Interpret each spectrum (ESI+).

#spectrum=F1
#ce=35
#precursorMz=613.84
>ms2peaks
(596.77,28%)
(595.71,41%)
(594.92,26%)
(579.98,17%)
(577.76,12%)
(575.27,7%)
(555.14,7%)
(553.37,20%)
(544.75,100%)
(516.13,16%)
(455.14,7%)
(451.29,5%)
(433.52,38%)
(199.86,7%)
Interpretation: Reads as inorganic or metal-containing ion. The spectrum may be mixed. RT 4034 s.

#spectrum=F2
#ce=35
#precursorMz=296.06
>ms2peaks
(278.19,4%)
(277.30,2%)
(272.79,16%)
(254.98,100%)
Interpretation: Reads as inorganic or metal-containing ion. RT 3261 s.

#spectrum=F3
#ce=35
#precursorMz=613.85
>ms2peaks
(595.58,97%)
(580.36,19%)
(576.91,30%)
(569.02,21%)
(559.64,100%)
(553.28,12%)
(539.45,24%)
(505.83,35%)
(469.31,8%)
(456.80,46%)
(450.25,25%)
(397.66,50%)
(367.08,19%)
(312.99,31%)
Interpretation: Reads as inorganic or metal-containing ion. RT 4084 s.

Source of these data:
Listed for the study as a whole: food metagenome, blank sample
Acquired on: LTQ-FT (Thermo Fisher Scientific)
This injection: food: Honey; organism: food metagenome
Data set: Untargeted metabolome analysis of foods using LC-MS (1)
